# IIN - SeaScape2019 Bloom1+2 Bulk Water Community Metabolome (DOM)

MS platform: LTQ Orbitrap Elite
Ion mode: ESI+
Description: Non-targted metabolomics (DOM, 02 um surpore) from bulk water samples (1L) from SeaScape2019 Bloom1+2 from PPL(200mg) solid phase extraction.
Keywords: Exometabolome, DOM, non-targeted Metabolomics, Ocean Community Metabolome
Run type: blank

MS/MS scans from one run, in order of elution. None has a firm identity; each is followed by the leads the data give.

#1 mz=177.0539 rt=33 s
88.9686 = 1 | 93.0700 = 1 | 105.0701 = 1 | 107.0852 = 2 | 121.0643 = 2 | 121.1008 = 3 | 128.9504 = 4 | 131.0488 = 1 | 131.0852 = 6 | 133.1011 = 1 | 135.0800 = 4 | 135.1166 = 2 | 143.9265 = 2 | 146.9611 = 6 | 149.0229 = 100 C8H5O3+ (C2H4 lost) | 149.0590 = 5 C9H9O2+ (CO lost) | 149.0957 = 9 | 149.1322 = 1 | 153.9365 = 8 | 159.0437 = 2 | 159.0801 = 10 | 159.1164 = 5 | 167.0340 = 3 | 169.9773 = 1 | 171.9473 = 2 | 177.0536 = 33 C10H9O3+ precursor
Assignment: Ion formula probably C10H9O3+. (p = 0.57).
Ranked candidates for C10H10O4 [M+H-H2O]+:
Monoethyl phthalate, CCOC(=O)c1ccccc1C(=O)O (0.12)
none of these (0.88)

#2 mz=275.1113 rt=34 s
57.0333 = 5 C3H5O+ | 117.0543 = 10 C5H9O3+ | 135.0807 = 3 | 157.1016 = 2 | 159.0650 = 100 C7H11O4+ | 161.0974 = 2 | 173.0968 = 3 | 175.1131 = 2 | 183.1176 = 2 | 187.0768 = 3 | 187.1124 = 4 | 191.1078 = 3 | 201.0921 = 4 | 201.1269 = 5 | 211.1134 = 3 | 215.0716 = 3 | 215.1060 = 7 | 215.1422 = 5 | 219.1020 = 3 | 229.0863 = 3 | 229.1218 = 9 | 229.1575 = 6 | 233.1163 = 5 | 241.9148 = 6 | 247.1346 = 3 | 257.0812 = 3 | 257.1155 = 10 | 257.1524 = 10
Assignment: Ion formula probably C12H19O7+. (p = 0.57).
Ranked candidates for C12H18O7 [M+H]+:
2,3-diacetyloxypropyl 4-oxopentanoate, CC(=O)CCC(=O)OCC(COC(C)=O)OC(C)=O (0.09)
CC(=O)CCC(=O)OC(COC(C)=O)COC(C)=O (in silico) (0.08)
none of these (0.83)

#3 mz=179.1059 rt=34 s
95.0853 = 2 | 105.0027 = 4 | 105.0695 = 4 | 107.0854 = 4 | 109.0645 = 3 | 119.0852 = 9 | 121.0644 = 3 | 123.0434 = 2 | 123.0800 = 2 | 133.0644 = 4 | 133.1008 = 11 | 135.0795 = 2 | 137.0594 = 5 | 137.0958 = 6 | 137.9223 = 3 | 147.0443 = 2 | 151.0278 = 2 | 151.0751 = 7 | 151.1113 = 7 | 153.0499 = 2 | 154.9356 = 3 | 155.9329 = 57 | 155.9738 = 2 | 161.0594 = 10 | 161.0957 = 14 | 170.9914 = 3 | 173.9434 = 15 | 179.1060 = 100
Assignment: The ion is C11H15O2+. A better scan would help confirm this.

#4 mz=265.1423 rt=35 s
122.0709 = 67 | 123.0790 = 20 | 149.0233 = 14 C8H5O3+ | 159.1151 = 13 | 167.0927 = 14 | 177.0909 = 16 C11H13O2+ (C4H8O2 lost) | 187.1112 = 18 C13H15O+ (C2H6O3 lost) | 191.0699 = 32 C11H11O3+ (C4H10O lost) | 191.1063 = 18 C12H15O2+ (C3H6O2 lost) | 193.0492 = 12 C10H9O4+ (C5H12 lost) | 205.0849 = 15 C12H13O3+ (C3H8O lost) | 205.1220 = 26 C13H17O2+ (C2H4O2 lost) | 207.0648 = 22 C11H11O4+ (C4H10 lost) | 215.9370 = 13 | 218.9830 = 46 | 219.1018 = 21 C13H15O3+ (C2H6O lost) | 219.1375 = 39 C14H19O2+ (CH2O2 lost) | 220.0903 = 23 | 229.1216 = 25 C15H17O2+ (2 H2O lost) | 237.1142 = 30 | 241.8937 = 49 | 247.0934 = 14 | 247.1316 = 65 C15H19O3+ (H2O lost) | 247.1663 = 13 | 259.8844 = 18 | 259.9048 = 21 | 259.9290 = 21 | 265.1430 = 100 C15H21O4+ precursor
Assignment: Ion C15H21O4+, likely [M+H]+ of C15H20O4; structure open. (p = 0.87)

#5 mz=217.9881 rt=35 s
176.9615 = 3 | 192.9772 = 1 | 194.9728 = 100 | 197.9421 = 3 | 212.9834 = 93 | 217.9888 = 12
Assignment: Likely inorganic or metal-containing ion. (p = 0.80)

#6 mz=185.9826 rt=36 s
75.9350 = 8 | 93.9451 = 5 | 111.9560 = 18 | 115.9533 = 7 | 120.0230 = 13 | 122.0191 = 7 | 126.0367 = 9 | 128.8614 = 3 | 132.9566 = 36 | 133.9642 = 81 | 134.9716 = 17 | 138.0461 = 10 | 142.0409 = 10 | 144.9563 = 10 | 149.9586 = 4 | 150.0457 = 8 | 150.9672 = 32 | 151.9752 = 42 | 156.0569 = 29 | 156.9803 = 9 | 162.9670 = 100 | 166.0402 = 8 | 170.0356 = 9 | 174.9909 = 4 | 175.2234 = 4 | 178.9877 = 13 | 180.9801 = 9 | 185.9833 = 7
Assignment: Likely inorganic or metal-containing ion. (p = 0.80)

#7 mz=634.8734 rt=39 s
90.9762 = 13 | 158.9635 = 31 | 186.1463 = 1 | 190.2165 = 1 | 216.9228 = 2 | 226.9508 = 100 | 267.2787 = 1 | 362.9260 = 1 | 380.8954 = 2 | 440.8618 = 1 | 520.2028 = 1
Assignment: Likely inorganic or metal-containing ion. (p = 0.80)

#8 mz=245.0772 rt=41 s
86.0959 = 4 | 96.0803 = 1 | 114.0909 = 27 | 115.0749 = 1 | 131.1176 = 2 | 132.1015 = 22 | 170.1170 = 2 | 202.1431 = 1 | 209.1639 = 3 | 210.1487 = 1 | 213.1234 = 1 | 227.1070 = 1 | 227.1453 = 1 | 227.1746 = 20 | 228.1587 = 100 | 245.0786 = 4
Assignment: Ion formula probably C12H14NaO4+. The call may need more than this one scan. Much of the strong signal is not assigned to this ion.

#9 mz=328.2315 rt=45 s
72.0353 = 2 | 89.0593 = 85 C4H9O2+ | 90.0626 = 13 | 107.0701 = 7 C4H11O3+ | 114.0175 = 2 | 123.0270 = 2 | 130.0864 = 2 | 133.0856 = 100 C6H13O3+ | 134.0888 = 20 | 140.1064 = 2 | 151.0968 = 4 | 154.0719 = 2 | 158.1175 = 19 C8H16NO2+ | 159.0818 = 5 | 176.1273 = 10 C8H18NO3+ | 177.1118 = 30 C8H17O4+ | 178.1163 = 5 | 195.1220 = 7 C8H19O5+ | 195.9707 = 2 | 215.7595 = 3 | 221.1368 = 3 | 239.1480 = 9 C10H23O6+ (C4H11NO lost) | 240.1522 = 2 | 269.0820 = 8 | 283.1743 = 67 C12H27O7+ (C2H7N lost) | 283.7581 = 3 | 292.1666 = 4 | 310.2373 = 5
Assignment: Tentatively CCOCCOCCOCCOCCOCCOCCO (C14H30O7, [M+NH4]+). Likely class: Organooxygen compounds. (p = 0.60).
Ranked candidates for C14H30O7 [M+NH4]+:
CCOCCOCCOCCOCCOCCOCCO (0.60)
none of these (0.40)

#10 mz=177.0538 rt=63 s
105.0700 = 1 | 107.0848 = 2 | 121.0643 = 2 | 121.1010 = 2 | 128.9504 = 2 | 131.0851 = 4 | 135.0798 = 3 | 135.1167 = 1 | 146.9610 = 3 | 149.0230 = 100 C8H5O3+ (C2H4 lost) | 149.0589 = 3 | 149.0957 = 7 | 153.9365 = 4 | 159.0800 = 7 | 159.1161 = 3 | 166.9449 = 1 | 167.0331 = 3 | 171.9475 = 1 | 177.0537 = 27 C10H9O3+ precursor
Assignment: Likely Monoethyl phthalate, CCOC(=O)c1ccccc1C(=O)O or a close isomer (C10H10O4, [M+H-H2O]+). (p = 0.75).
Ranked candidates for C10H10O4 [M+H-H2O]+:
Monoethyl phthalate, CCOC(=O)c1ccccc1C(=O)O (0.46)
none of these (0.54)

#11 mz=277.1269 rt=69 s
129.0177 = 5 C5H5O4+ | 133.0495 = 8 C5H9O4+ | 138.0544 = 5 | 147.0804 = 4 C10H11O+ | 149.0232 = 13 C8H5O3+ | 151.0745 = 3 | 157.0493 = 100 C7H9O4+ | 157.1006 = 4 | 161.0956 = 5 C11H13O+ | 171.1161 = 5 | 185.1318 = 5 | 189.1267 = 6 | 199.1113 = 4 | 203.1054 = 7 | 203.1420 = 4 | 213.1266 = 5 | 217.0850 = 5 | 217.1220 = 15 | 221.1162 = 5 | 231.1011 = 8 | 231.1371 = 18 | 231.1739 = 5 | 235.1328 = 5 | 235.1682 = 14 | 241.1217 = 5 | 259.0947 = 5 | 259.1326 = 18 | 259.1674 = 9
Assignment: Likely Triethyl citrate, CCOC(=O)CC(O)(CC(=O)OCC)C(=O)OCC or a close isomer (C12H20O7, [M+H]+). (p = 0.76).
Ranked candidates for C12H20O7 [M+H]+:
Triethyl citrate, CCOC(=O)CC(O)(CC(=O)OCC)C(=O)OCC (0.29)
diethyl 3-hydroxy-3-(2-methoxyacetyl)pentanedioate, CCOC(=O)CC(O)(CC(=O)OCC)C(=O)COC (0.03)
none of these (0.68)

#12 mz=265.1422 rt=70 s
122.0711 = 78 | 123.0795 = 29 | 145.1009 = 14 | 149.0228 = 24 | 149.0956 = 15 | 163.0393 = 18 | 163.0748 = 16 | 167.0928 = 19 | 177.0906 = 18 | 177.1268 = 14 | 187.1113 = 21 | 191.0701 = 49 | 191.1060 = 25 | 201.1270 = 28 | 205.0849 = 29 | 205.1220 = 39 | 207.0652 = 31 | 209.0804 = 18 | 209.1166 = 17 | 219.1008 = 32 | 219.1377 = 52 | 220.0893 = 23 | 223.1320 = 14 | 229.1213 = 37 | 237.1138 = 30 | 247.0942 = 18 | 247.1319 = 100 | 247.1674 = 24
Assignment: Mass differences fit H2O to 247.1319, 2 H2O to 229.1213, CH2O2 to 219.1377, C2H4O2 to 205.1220. Small ions: 149.0956 C10H13O+, 145.1009 C11H13+, 122.0711 C6H8N3+.

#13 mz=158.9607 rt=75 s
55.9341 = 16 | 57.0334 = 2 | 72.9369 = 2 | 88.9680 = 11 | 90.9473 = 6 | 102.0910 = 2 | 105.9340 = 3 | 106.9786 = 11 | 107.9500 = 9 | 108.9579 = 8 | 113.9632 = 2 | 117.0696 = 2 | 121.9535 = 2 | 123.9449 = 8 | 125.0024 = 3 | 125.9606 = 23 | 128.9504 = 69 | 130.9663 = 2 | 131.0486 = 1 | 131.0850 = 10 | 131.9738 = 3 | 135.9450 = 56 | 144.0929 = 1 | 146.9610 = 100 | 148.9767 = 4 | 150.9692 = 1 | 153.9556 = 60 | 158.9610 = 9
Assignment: Likely inorganic or metal-containing ion. (p = 0.80)

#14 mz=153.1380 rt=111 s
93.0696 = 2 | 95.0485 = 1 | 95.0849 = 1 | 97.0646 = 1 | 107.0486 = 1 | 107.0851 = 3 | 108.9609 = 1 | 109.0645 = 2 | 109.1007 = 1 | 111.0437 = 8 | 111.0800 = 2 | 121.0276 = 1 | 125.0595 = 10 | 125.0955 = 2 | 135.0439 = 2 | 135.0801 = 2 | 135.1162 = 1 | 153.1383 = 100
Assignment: Ion formula probably C9H17N2+. The call may need more than this one scan.

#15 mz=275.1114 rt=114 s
57.0337 = 6 C3H5O+ | 117.0540 = 9 C5H9O3+ | 123.0807 = 2 | 149.0967 = 2 | 159.0647 = 100 C7H11O4+ | 175.1129 = 2 | 187.1123 = 3 | 201.0916 = 2 | 201.1283 = 2 | 213.1276 = 2 | 215.1055 = 5 | 215.1431 = 5 | 217.0854 = 2 | 219.1019 = 2 | 219.1377 = 2 | 229.1221 = 7 | 229.1596 = 3 | 233.1173 = 3 | 233.1540 = 2 | 239.1085 = 2 | 243.0989 = 2 | 247.1327 = 2 | 247.1703 = 3 | 257.0800 = 2 | 257.1161 = 6 | 257.1530 = 7 | 257.1903 = 2 | 275.1105 = 42 C12H19O7+ precursor
Assignment: Ion formula probably C12H19O7+. (p = 0.57).
Ranked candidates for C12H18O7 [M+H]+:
2,3-diacetyloxypropyl 4-oxopentanoate, CC(=O)CCC(=O)OCC(COC(C)=O)OC(C)=O (0.09)
CC(=O)CCC(=O)OC(COC(C)=O)COC(C)=O (in silico) (0.08)
none of these (0.83)
